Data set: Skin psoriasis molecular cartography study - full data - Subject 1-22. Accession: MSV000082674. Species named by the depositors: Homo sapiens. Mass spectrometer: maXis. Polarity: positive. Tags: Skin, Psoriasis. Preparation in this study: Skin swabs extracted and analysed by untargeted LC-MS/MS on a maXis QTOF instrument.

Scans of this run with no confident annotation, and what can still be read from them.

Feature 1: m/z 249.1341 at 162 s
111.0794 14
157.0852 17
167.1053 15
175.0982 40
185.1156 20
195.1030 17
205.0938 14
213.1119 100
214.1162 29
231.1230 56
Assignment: Tentative composition C11H21O6+. This ion alone may not settle the call. (p = 0.75).
Peaks:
  231.1230 C11H19O5+ (loss of H2O)
  213.1119 C11H17O4+ (loss of 2 H2O)
  167.1053 C10H15O2+ (loss of CH6O4)
  157.0852 C8H13O3+ (loss of C3H8O3)
  111.0794 C7H11O+ (loss of C4H10O5)

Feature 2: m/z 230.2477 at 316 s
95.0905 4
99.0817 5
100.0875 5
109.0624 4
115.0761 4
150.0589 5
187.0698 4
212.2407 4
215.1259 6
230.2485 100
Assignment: Tentative composition C14H32NO+.

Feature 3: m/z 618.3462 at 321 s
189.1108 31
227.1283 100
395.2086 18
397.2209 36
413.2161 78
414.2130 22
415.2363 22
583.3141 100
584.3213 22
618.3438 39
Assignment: Formula: undetermined. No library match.

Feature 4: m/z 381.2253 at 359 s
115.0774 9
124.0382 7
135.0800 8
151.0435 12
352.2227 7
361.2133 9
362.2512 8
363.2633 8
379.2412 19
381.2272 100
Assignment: Formula: undetermined. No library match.

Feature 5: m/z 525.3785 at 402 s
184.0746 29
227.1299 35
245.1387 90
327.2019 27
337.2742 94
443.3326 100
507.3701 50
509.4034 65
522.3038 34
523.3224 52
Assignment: Precursor loses H2O to 507.3701. Formula: undetermined. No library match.

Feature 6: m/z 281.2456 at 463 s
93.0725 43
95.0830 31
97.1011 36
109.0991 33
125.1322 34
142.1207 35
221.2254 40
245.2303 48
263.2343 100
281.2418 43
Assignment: Tentative composition C18H33O2+. Some main peaks are unassigned, so the spectrum may be mixed.

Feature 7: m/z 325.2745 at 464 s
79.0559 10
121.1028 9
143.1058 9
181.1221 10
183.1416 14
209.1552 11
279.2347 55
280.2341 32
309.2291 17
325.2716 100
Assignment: Tentative composition C20H37O3+. This scan alone may not settle the call. Some main peaks are unassigned, so the spectrum may be mixed.
